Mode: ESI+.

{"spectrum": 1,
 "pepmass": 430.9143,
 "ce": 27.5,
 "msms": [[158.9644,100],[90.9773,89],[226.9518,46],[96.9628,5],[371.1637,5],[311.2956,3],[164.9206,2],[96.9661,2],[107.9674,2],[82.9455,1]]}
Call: Likely salt cluster ion: C6H6O12Na7+. (p = 0.84). Elutes at 16.1 min.

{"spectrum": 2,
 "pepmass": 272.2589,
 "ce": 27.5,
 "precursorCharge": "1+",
 "msms": [[272.2589,100,"C16H34NO2+ precursor"],[104.0712,18,"C4H10NO2+"],[58.0660,8,"C3H8N+"],[57.0708,4,"C4H9+"],[90.9773,3],[71.0864,3,"C5H11+"],[96.9647,2],[90.0556,2,"C3H8NO2+"],[85.1018,1,"C6H13+"],[212.1647,1],[83.0860,1,"C6H11+"],[136.0065,1],[237.1852,1],[123.1172,1],[81.0706,1,"C6H9+"],[95.0861,1],[93.0704,1],[121.1015,1],[195.1382,1],[109.1016,1],[69.0707,1],[85.0654,1]]}
Call: [M+H]+ of C16H33NO2; a weak lead is 2-(Dodecyldimethylammonio)acetate, CCCCCCCCCCCC[N+](C)(C)CC(=O)[O-] or something close to it. Class: Carboxylic acids and derivatives. (p = 0.69). Elutes at 15.9 min.
Possible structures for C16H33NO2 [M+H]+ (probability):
- 2-(Dodecyldimethylammonio)acetate, CCCCCCCCCCCC[N+](C)(C)CC(=O)[O-] 69%
- something else 31%

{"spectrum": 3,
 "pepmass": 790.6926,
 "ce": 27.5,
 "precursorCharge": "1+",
 "msms": [[81.0706,100,"C6H9+"],[95.0862,79,"C7H11+"],[96.9654,75],[547.4641,67,"C34H61NO4+•"],[67.0550,64,"C5H7+"],[109.1016,57,"C8H13+"],[69.0706,55,"C5H9+"],[97.1018,54,"C7H13+"],[493.4172,51],[546.4593,51],[89.0603,48],[492.4134,48],[133.0863,47],[83.0862,45,"C6H11+"],[71.0863,44,"C5H11+"],[121.1016,43],[135.1171,43],[491.4102,38,"C31H55O4+"],[57.0707,36,"C4H9+"],[96.9620,34],[209.1903,31,"C14H25O+"],[123.1170,31]]}
Call: Tentative composition C49H92NO6+. (p = 0.80). Elutes at 16.2 min.

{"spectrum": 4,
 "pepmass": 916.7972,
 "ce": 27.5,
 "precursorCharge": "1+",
 "msms": [[601.5201,100,"C39H69O4+"],[95.0861,72,"C7H11+"],[81.0706,70,"C6H9+"],[599.5047,62,"C39H67O4+"],[109.1017,47,"C8H13+"],[67.0550,42,"C5H7+"],[121.1016,40],[135.1171,38],[83.0862,35,"C6H11+"],[123.1172,30],[69.0707,28,"C5H9+"],[97.1018,25,"C7H13+"],[149.1327,23,"C11H17+"],[603.5336,23],[263.2371,19],[617.5139,19],[339.2896,18],[265.2530,18,"C18H33O+"],[96.9645,17],[107.0860,16,"C8H11+"],[93.0705,16,"C7H9+"],[111.1173,16,"C8H15+"]]}
Call: Tentative composition C57H106NO7+. Elutes at 16.0 min.

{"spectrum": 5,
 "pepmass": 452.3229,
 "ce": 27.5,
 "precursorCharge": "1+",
 "msms": [[89.0603,100,"C4H9O2+"],[163.1331,80,"C8H19O3+ (piece *OCCOCCOCCCC)"],[155.0705,66,"C8H11O3+"],[145.1226,64,"C8H17O2+ (piece *CCOCCOCCCC)"],[133.0863,49,"C6H13O3+"],[217.1073,29,"C10H17O5+"],[317.1964,25],[149.1176,25,"C7H17O3+"],[239.1493,19,"C10H23O6+"],[107.0708,18,"C4H11O3+"],[57.0708,17,"C4H9+ (piece *CCCC)"],[173.0811,16,"C8H13O4+"],[261.1334,13],[255.1593,12],[157.0864,12,"C8H13O3+"],[101.0966,11,"C6H13O+ (piece *CCOCCCC)"],[111.0444,9,"C6H7O2+"],[96.9641,8],[177.1126,8,"C8H17O4+"],[69.0706,6,"C5H9+"],[180.8944,6],[73.0657,5,"C4H9O+ (piece *OCCCC)"]]}
Call: Likely Bis[2-(2-butoxyethoxy)ethyl] hexandioate, CCCCOCCOCCOC(=O)CCCCC(=O)OCCOCCOCCCC (C22H42O8, [M+NH4]+). (p = 0.72). Elutes at 15.9 min.
Possible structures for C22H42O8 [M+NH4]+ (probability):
- Bis[2-(2-butoxyethoxy)ethyl] hexandioate, CCCCOCCOCCOC(=O)CCCCC(=O)OCCOCCOCCCC 72%
- something else 28%

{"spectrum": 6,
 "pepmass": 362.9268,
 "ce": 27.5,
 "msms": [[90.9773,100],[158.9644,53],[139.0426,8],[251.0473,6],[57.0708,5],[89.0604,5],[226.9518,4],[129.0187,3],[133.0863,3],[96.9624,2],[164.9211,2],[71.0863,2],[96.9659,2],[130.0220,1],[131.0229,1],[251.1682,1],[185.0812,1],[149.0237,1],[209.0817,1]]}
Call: Likely salt cluster ion: C5H5O10Na6+. (p = 0.94). Elutes at 15.9 min.

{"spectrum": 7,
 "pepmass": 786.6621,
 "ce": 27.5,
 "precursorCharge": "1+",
 "msms": [[95.0862,100,"C7H11+"],[81.0706,98,"C6H9+"],[465.3947,92,"C29H53O4+"],[57.0708,77,"C4H9+"],[109.1017,63,"C8H13+"],[67.0551,61,"C5H7+"],[121.1016,59],[83.0862,51,"C6H11+"],[135.1171,51],[71.0863,44,"C5H11+"],[69.0707,37,"C5H9+"],[85.1019,37,"C6H13+"],[93.0705,36,"C7H9+"],[133.1015,35,"C10H13+"],[203.1797,34,"C15H23+"],[119.0860,34,"C9H11+"],[107.0860,32,"C8H11+"],[91.0548,30,"C7H7+"],[131.0858,28,"C10H11+"],[123.1173,28],[439.3797,28,"C27H51O4+"],[127.1121,27,"C8H15O+"]]}
Call: Likely formula C49H84O6 ([M+NH4]+, ion C49H88NO6+). Class: Glycerolipids. (p = 0.87). Elutes at 15.9 min.

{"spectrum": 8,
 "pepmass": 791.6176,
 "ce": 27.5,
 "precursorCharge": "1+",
 "msms": [[791.6168,100,"C49H84NaO6+ precursor"],[57.0708,13,"C4H9+"],[647.5016,11],[535.3778,10,"C33H52NaO4+"],[95.0862,9,"C7H11+"],[513.3943,9,"C31H54NaO4+"],[96.9627,8],[439.3788,7,"C25H52NaO4+"],[461.3613,7,"C27H50NaO4+"],[487.3772,6,"C29H52NaO4+"],[109.1016,6,"C8H13+"],[81.0706,6,"C6H9+"],[509.3620,5,"C31H50NaO4+"],[85.1019,5,"C6H13+"],[465.3951,5],[89.0604,5],[67.0550,4,"C5H7+"],[71.0863,4,"C5H11+"],[625.5214,4],[121.1016,4],[619.4738,4,"C39H64NaO4+"],[83.0863,4,"C6H11+"]]}
Call: Tentative composition C49H84NaO6+. Elutes at 16.0 min.

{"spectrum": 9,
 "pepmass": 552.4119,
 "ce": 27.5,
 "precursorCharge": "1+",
 "msms": [[135.1171,100],[89.0603,57,"C4H9O2+"],[133.0862,49,"C6H13O3+"],[191.1797,29,"C14H23+"],[121.1015,27],[83.0862,20,"C6H11+"],[95.0861,20,"C7H11+"],[57.0708,18,"C4H9+"],[107.0861,17,"C8H11+"],[177.1125,16,"C8H17O4+"],[109.1017,15,"C8H13+"],[71.0863,14,"C5H11+"],[239.1493,14,"C10H23O6+"],[69.0707,14,"C5H9+"],[195.1230,13,"C8H19O5+"],[149.1328,13,"C11H17+"],[149.1177,11,"C7H17O3+"],[96.9628,9],[81.0706,9,"C6H9+"],[283.1754,9],[93.0705,8,"C7H9+"],[85.1018,8,"C6H13+"]]}
Call: Tentative composition C28H58NO9+. (p = 0.64). Elutes at 15.9 min.

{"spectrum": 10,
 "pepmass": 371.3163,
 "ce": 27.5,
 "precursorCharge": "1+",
 "msms": [[129.0550,100,"C6H9O3+"],[147.0654,94,"C6H11O4+"],[268.2639,51],[101.0603,39,"C5H9O2+"],[111.0445,35,"C6H7O2+"],[71.0863,30,"C5H11+"],[171.1019,28,"C9H15O3+"],[57.0708,24,"C4H9+"],[91.0581,19],[189.1124,12,"C9H17O4+"],[89.0603,10],[285.0100,9],[96.9655,9],[329.0843,9],[231.1592,7],[95.0861,7,"C7H11+"],[345.0679,6],[83.0862,6,"C6H11+"],[81.0705,6,"C6H9+"],[96.9621,5],[90.9773,5],[107.9673,5]]}
Call: [M+H]+ of C22H42O4; best candidate, uncertain: Di(2-ethylhexyl) adipate, CCCCC(CC)COC(=O)CCCCC(=O)OCC(CC)CCCC. (p = 0.67) The spectrum may be mixed. Elutes at 15.9 min.
Possible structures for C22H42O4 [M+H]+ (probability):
- Di(2-ethylhexyl) adipate, CCCCC(CC)COC(=O)CCCCC(=O)OCC(CC)CCCC 67%
- Dioctyl adipate, CCCCCCCCOC(=O)CCCCC(=O)OCCCCCCCC 8%
- something else 25%

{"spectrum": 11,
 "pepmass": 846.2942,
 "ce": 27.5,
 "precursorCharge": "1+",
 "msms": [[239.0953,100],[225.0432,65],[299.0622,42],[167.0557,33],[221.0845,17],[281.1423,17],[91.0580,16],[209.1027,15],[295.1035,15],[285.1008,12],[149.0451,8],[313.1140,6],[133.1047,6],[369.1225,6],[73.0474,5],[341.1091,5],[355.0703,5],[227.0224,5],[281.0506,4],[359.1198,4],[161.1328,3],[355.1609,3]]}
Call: Likely siloxane background ion. (p = 0.95). Elutes at 15.9 min.

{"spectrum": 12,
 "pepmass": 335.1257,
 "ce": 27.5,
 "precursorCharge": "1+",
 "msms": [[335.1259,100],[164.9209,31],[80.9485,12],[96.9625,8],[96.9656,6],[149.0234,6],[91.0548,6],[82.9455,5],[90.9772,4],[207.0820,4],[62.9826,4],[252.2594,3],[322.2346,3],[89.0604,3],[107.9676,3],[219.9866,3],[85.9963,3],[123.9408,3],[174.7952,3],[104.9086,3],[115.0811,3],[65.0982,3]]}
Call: Composition C19H20NaO4+; not identified further. This ion alone may not settle the call. Elutes at 16.0 min.

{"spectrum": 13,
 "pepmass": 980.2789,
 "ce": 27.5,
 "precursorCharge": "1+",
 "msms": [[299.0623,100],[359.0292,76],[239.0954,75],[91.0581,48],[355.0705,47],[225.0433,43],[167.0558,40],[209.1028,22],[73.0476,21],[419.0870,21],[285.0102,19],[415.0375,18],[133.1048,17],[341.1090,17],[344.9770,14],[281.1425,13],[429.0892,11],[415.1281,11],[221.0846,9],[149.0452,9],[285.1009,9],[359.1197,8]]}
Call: Likely siloxane background ion. (p = 0.95). Elutes at 16.1 min.

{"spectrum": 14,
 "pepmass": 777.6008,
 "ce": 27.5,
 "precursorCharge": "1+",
 "msms": [[777.6014,100,"C48H82NaO6+ precursor"],[161.1328,57,"C12H17+"],[571.4710,45,"C35H64NaO4+"],[229.1203,30,"C13H18NaO2+"],[549.4886,26],[549.3929,25,"C34H54NaO4+"],[473.3636,18],[527.4109,18],[495.3452,16],[95.0862,13,"C7H11+"],[81.0706,9,"C6H9+"],[57.0708,7,"C4H9+"],[59.0613,7],[109.1017,7,"C8H13+"],[96.9637,6],[71.0863,6,"C5H11+"],[83.0863,6,"C6H11+"],[69.0707,6,"C5H9+"],[97.1017,5,"C7H13+"],[123.1173,4],[521.3619,4,"C32H50NaO4+"],[226.9518,4]]}
Call: Tentative composition C48H82NaO6+. Elutes at 16.2 min.

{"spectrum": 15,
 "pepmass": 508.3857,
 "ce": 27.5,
 "msms": [[135.1172,100],[89.0604,57,"C4H9O2+"],[133.0862,53,"C6H13O3+"],[195.1232,26,"C8H19O5+"],[191.1798,24,"C14H23+"],[95.0861,21,"C7H11+"],[239.1493,20,"C10H23O6+"],[121.1016,20],[372.1673,20],[83.0862,16,"C6H11+"],[283.1751,16],[177.1124,15,"C8H17O4+"],[96.9635,13],[107.0861,12,"C8H11+"],[109.1015,12,"C8H13+"],[153.1275,11,"C10H17O+"],[149.1330,11,"C11H17+"],[69.0706,10,"C5H9+"],[151.0969,10,"C6H15O4+"],[93.0705,9,"C7H9+"],[107.0708,8,"C4H11O3+"],[57.0707,8,"C4H9+"]]}
Call: Likely formula C26H50O8 ([M+NH4]+, ion C26H54NO8+). (p = 0.77). Elutes at 15.9 min.

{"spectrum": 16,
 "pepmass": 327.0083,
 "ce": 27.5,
 "msms": [[98.9848,100],[159.0421,30],[233.0366,14],[174.9925,14],[57.0708,12,"C4H9+"],[127.1121,7,"C8H15O+"],[153.0702,7],[109.1017,6,"C8H13+"],[251.0470,6],[95.0862,4,"C7H11+"],[235.0500,4],[89.0603,4],[229.1016,3],[116.9953,3],[81.0706,2],[145.1228,2],[69.0707,2],[67.0550,2],[83.0862,2],[97.1019,2],[123.1173,2],[133.0863,2]]}
Call: Tentative composition C9H19Cl3O4P+. (p = 0.88) The spectrum may be mixed. Elutes at 16.1 min.
Possible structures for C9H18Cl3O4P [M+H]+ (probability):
- Tris(1-chloro-2-propyl)phosphate, CC(CCl)OP(=O)(OC(C)CCl)OC(C)CCl 30%
- Tris(2-chloropropyl) phosphate, CC(Cl)COP(=O)(OCC(C)Cl)OCC(C)Cl 4%
- something else 66%

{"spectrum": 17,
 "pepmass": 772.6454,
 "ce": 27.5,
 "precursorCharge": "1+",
 "msms": [[161.1328,100,"C12H17+"],[549.4890,58,"C35H65O4+"],[527.4106,20,"C34H55O4+"],[473.3636,19,"C30H49O4+"],[95.0861,17,"C7H11+"],[81.0706,11,"C6H9+"],[109.1016,10,"C8H13+"],[57.0708,10,"C4H9+"],[83.0862,9,"C6H11+"],[71.0863,9,"C5H11+"],[135.1171,8],[97.1018,7,"C7H13+"],[69.0707,7,"C5H9+"],[265.2531,7,"C18H33O+"],[123.1172,6],[85.1018,6,"C6H13+"],[67.0551,6,"C5H7+"],[121.1016,5],[111.1173,5,"C8H15+"],[211.2061,5,"C14H27O+"],[239.0954,4],[149.1328,3]]}
Call: Tentative composition C48H86NO6+. Elutes at 16.2 min.

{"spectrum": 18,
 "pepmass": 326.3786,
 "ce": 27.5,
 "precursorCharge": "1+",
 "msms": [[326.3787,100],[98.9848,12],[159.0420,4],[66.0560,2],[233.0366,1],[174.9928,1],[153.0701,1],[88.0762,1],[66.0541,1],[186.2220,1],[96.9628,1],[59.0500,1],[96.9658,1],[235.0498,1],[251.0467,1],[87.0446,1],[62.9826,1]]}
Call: Tentative composition C22H48N+. Elutes at 15.9 min.

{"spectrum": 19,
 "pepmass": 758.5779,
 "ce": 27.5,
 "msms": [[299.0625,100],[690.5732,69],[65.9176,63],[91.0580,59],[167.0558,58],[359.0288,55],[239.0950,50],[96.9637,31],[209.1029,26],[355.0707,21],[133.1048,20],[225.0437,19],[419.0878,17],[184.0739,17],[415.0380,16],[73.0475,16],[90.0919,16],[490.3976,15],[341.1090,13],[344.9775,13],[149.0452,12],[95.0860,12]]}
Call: Likely siloxane background ion. (p = 0.95). Elutes at 16.1 min.

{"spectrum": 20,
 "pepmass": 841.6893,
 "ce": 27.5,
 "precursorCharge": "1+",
 "msms": [[841.6904,100,"C51H94NaO7+ precursor"],[319.2249,20,"C18H32NaO3+"],[585.4498,19,"C35H62NaO5+"],[613.4813,12,"C37H66NaO5+"],[293.2091,9,"C16H30NaO3+"],[559.4345,5,"C33H60NaO5+"],[321.2405,5,"C18H34NaO3+"],[265.1778,4,"C14H26NaO3+"],[587.4664,3,"C35H64NaO5+"],[95.0861,3,"C7H11+"],[523.4739,2],[96.9638,2],[109.1017,2,"C8H13+"],[71.0863,2,"C5H11+"],[83.0862,1,"C6H11+"],[81.0706,1,"C6H9+"],[85.1019,1,"C6H13+"],[549.4895,1],[97.1018,1,"C7H13+"],[67.0550,1,"C5H7+"],[641.5129,1,"C39H70NaO5+"],[563.4692,1]]}
Call: Tentative composition C51H94NaO7+. Elutes at 16.2 min.

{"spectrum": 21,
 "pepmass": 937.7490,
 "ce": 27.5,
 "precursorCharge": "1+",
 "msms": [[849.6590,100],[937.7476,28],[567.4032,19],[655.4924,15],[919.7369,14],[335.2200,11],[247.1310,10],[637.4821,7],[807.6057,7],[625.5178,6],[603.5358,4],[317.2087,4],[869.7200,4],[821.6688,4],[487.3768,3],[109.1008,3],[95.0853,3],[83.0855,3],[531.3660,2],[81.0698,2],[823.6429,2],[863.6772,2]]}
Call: Tentative composition C57H102NaO8+. Elutes at 16.2 min.

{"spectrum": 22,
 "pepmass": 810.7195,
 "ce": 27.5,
 "msms": [[537.4527,100,"C33H61O5+"],[95.0862,90,"C7H11+"],[523.4733,88,"C33H63O4+"],[565.4837,88,"C35H65O5+"],[71.0864,77,"C5H11+"],[83.0862,67,"C6H11+"],[57.0708,66,"C4H9+"],[81.0706,65,"C6H9+"],[495.4418,62,"C31H59O4+"],[109.1016,61,"C8H13+"],[69.0707,49,"C5H9+"],[85.1019,48,"C6H13+"],[97.1017,47,"C7H13+"],[123.1172,43],[67.0551,38,"C5H7+"],[135.1171,35],[111.1173,27,"C8H15+"],[271.2274,24,"C16H31O3+"],[465.3943,23],[137.1327,22,"C10H17+"],[549.4886,20,"C35H65O4+"],[121.1015,20]]}
Call: Tentative composition C49H96NO7+. Elutes at 16.0 min.

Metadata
Species: Homo sapiens
Acquired on: Thermo Q Exactive Orbitrap
Preparation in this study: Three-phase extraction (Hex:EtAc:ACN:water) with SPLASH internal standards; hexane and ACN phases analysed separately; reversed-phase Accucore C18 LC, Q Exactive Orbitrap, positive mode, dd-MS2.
Material: adipose tissue
Extract: hexane phase (neutral lipids)
Clinical group: healthy
Run details: extraction phase: HEX; chromatography: Reversed phase; Thermo Accucore C18 (150 x 2.1mm,2.6um)
Study: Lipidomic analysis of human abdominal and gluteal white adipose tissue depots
